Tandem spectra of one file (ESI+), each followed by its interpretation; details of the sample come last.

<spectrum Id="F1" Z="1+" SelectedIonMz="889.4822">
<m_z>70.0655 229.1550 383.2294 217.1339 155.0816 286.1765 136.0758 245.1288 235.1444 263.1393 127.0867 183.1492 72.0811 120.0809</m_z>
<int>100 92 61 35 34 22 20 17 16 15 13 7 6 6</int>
<ann>"C4H8N+" "C11H21N2O3+" "" "C13H17N2O+" "C7H11N2O2+" "C13H24N3O4+" "C8H10NO+" "C14H17N2O2+" "C13H19N2O2+" "C14H19N2O3+" "C6H11N2O+" "C10H19N2O+" "C4H10N+" "C8H10N+"</ann>
</spectrum>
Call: Tentatively CCC(C)C(NC(=O)C1CCCN1C(=O)CNC(=O)C1CCCN1C(=O)C(Cc1ccccc1)NC(=O)C1CCCN1C(=O)C(Cc1ccc(O)cc1)NC(=O)C(N)C(C)C)C(=O)O or a related isomer (C46H64N8O10, [M+H]+). Likely class: Carboxylic acids and derivatives. Observed at 3.7 min.
Structure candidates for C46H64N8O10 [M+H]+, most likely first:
CCC(C)C(NC(=O)C1CCCN1C(=O)CNC(=O)C1CCCN1C(=O)C(Cc1ccccc1)NC(=O)C1CCCN1C(=O)C(Cc1ccc(O)cc1)NC(=O)C(N)C(C)C)C(=O)O 0.23
CCC(C)C(NC(=O)C1CCCN1C(=O)CNC(=O)C1CCCN1C(=O)C(Cc1ccccc1)NC(=O)C1CCCN1C(=O)C(NC(=O)C(N)Cc1ccc(O)cc1)C(C)C)C(=O)O (in silico) 0.03
not listed 0.74

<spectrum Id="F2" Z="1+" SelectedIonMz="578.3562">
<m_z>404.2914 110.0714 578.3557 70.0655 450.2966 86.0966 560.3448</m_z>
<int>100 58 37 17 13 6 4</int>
<ann>"C23H38N3O3+" "C5H8N3+" "C29H48N5O7+ (precursor)" "C4H8N+" "C24H40N3O5+" "C5H12N+" "C29H46N5O6+"</ann>
</spectrum>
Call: Ion formula probably C29H48N5O7+. Observed at 3.8 min.

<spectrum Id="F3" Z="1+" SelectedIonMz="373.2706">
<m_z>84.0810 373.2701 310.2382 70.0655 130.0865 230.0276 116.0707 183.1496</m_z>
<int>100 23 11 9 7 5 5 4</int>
<ann>"C5H10N+" "C19H37N2O5+ (precursor)" "C18H32NO3+" "C4H8N+" "C6H12NO2+" "" "C5H10NO2+" "C10H19N2O+"</ann>
</spectrum>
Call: Likely formula C19H36N2O5 ([M+H]+, ion C19H37N2O5+). Observed at 3.8 min.
Structure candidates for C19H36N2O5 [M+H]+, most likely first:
NCCCCC(NC(=O)CCCCCCCCCCCC(=O)O)C(=O)O (in silico) 0.12
not listed 0.88

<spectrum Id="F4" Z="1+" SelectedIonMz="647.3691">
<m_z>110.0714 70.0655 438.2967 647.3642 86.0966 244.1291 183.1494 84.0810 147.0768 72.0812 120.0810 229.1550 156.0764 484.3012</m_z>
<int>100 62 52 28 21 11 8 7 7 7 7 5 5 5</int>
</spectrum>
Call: Fragments with one fitting formula: 147.0768 C5H11N2O3+, 120.0810 C8H10N+, 110.0714 C5H8N3+, 86.0966 C5H12N+, 84.0810 C5H10N+, 72.0812 C4H10N+, 70.0655 C4H8N+. Commonly read as 110.0714 (histidine immonium), 86.0966 (leucine or isoleucine immonium), 70.0655 (proline immonium), though other structures fit. Observed at 3.7 min.

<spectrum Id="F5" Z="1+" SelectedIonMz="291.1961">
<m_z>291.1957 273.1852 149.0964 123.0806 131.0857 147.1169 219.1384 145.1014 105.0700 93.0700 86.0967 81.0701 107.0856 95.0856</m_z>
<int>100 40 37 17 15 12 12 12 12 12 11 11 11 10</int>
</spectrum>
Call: Neutral losses: H2O to 273.1852. Fragments with one fitting formula: 149.0964 C10H13O+, 147.1169 C11H15+, 145.1014 C11H13+, 131.0857 C10H11+, 123.0806 C8H11O+, 107.0856 C8H11+, 105.0700 C8H9+, 95.0856 C7H11+, 93.0700 C7H9+, 86.0967 C5H12N+, 81.0701 C6H9+. Commonly read as 86.0967 (leucine or isoleucine immonium), though other structures fit. Observed at 3.8 min.

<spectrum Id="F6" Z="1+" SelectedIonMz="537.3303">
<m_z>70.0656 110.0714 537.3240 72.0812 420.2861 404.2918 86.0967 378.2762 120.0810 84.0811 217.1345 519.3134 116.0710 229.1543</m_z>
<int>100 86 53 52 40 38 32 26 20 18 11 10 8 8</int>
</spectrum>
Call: Fragments with one fitting formula: 120.0810 C8H10N+, 116.0710 C5H10NO2+, 110.0714 C5H8N3+, 86.0967 C5H12N+, 84.0811 C5H10N+, 72.0812 C4H10N+, 70.0656 C4H8N+. Commonly read as 120.0810 (phenylalanine immonium), 110.0714 (histidine immonium), 86.0967 (leucine or isoleucine immonium), though other structures fit. Observed at 3.8 min.

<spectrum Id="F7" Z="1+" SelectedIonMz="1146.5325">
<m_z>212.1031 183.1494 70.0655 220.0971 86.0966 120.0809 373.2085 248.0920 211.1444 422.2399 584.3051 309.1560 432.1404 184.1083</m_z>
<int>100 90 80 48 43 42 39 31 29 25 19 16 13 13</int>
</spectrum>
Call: Fragments with one fitting formula: 120.0809 C8H10N+, 86.0966 C5H12N+, 70.0655 C4H8N+. Commonly read as 120.0809 (phenylalanine immonium), 86.0966 (leucine or isoleucine immonium), 70.0655 (proline immonium), though other structures fit. Observed at 3.8 min.

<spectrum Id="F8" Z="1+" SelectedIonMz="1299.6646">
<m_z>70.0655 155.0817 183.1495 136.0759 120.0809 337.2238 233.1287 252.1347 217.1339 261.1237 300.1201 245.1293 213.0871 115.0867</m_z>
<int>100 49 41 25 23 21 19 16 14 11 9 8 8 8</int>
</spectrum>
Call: Fragments with one fitting formula: 155.0817 C7H11N2O2+, 136.0759 C8H10NO+, 120.0809 C8H10N+, 115.0867 C5H11N2O+, 70.0655 C4H8N+. Commonly read as 136.0759 (tyrosine immonium), 120.0809 (phenylalanine immonium), 70.0655 (proline immonium), though other structures fit. Observed at 3.8 min.

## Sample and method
Study organism: Bacteria
MS platform: Q Exactive
Preparation in this study: Methanol extraction of cultures; C18 reversed-phase UHPLC, Thermo Q Exactive, positive polarity data-dependent LC-MS/MS.
Treatment: iron added
Strain: JB182
Study: Cheese culture extracts 20190516
